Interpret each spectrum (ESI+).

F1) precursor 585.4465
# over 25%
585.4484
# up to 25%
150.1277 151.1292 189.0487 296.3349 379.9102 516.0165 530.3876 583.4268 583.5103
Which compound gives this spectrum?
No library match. No confident formula. RT = 855 s

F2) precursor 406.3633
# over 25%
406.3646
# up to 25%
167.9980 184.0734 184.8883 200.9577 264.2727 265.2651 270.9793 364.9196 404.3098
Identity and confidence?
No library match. No confident formula. RT = 812 s

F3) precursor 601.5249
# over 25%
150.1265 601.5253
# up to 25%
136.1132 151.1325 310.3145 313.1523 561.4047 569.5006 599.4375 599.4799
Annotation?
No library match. No confident formula. By mass alone: 136.1132 C9H14N+. RT = 844 s

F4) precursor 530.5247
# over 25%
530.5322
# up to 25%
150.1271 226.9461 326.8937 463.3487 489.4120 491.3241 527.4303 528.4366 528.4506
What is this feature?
Ion formula probably C34H69NNaO+. Another ion of the same compound would help confirm this. Some main peaks are unassigned, so the spectrum may be mixed. RT = 832 s

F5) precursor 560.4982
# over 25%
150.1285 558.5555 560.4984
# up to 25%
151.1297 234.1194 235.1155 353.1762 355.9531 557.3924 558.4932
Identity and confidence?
Ion formula probably C34H67NNaO3+. Another ion of the same compound would help confirm this. RT = 826 s

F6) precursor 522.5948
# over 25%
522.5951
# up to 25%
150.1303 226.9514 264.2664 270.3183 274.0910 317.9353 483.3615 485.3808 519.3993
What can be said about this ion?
Ion formula probably C36H76N+. This scan alone may not settle the call. RT = 827 s

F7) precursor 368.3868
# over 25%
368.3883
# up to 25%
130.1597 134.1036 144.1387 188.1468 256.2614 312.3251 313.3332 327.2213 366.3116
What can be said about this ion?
Ion formula probably C24H50NO+. This scan alone may not settle the call. RT = 855 s.
Peak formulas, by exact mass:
- 130.1597 = C8H20N+
- 144.1387 = C8H18NO+
- 256.2614 = C16H34NO+ (C8H16 lost)
- 312.3251 = C20H42NO+ (C4H8 lost)
- 368.3883 = C24H50NO+ precursor

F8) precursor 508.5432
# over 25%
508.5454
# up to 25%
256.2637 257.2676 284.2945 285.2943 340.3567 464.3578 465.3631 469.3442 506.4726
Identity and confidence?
Likely formula C34H69NO ([M+H]+, ion C34H70NO+). RT = 841 s.
Peak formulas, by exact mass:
- 256.2637 = C16H34NO+
- 284.2945 = C18H38NO+
- 340.3567 = C22H46NO+ (C12H24 lost)
- 508.5454 = C34H70NO+ precursor
Chance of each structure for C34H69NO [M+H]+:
- N-octadecylhexadecanamide, CCCCCCCCCCCCCCCCCCNC(=O)CCCCCCCCCCCCCCC, p=0.39
- N-hexadecyloctadecanamide, CCCCCCCCCCCCCCCCCC(=O)NCCCCCCCCCCCCCCCC, p=0.03
- other, p=0.58

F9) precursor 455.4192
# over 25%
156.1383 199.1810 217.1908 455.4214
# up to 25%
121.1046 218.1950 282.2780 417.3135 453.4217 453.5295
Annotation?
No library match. Tentative formulas, best first: C27H55N2O3+, score 0.12. RT = 827 s

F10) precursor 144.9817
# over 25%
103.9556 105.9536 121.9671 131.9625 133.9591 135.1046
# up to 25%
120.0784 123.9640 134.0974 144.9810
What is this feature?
Likely inorganic or metal-containing ion. RT = 846 s

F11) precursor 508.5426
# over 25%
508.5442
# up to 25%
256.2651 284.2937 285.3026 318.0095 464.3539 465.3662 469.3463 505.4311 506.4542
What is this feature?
Ion formula probably C34H70NO+. This scan alone may not settle the call. RT = 836 s

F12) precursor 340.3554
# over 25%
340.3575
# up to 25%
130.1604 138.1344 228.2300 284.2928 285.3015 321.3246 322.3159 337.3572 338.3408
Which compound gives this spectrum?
Ion formula C22H46NO+; adduct and structure open. This scan alone may not settle the call. RT = 819 s

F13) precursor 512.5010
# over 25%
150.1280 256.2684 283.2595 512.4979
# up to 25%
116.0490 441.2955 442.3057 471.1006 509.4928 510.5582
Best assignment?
Ion formula probably C32H66NO3+. This scan alone may not settle the call. Some main peaks are unassigned, so the spectrum may be mixed. RT = 823 s

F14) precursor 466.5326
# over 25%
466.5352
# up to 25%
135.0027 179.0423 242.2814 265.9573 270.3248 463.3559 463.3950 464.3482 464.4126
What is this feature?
Ion formula probably C32H68N+. This scan alone may not settle the call. RT = 833 s

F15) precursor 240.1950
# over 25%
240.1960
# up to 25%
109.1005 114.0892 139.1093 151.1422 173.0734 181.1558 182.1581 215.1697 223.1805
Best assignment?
Ion formula probably C14H26NO2+. This scan alone may not settle the call. RT = 811 s

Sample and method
Source given for the study: mixed oral bacterial isolates
Acquired on: maXis
Material: biofilm extract
Data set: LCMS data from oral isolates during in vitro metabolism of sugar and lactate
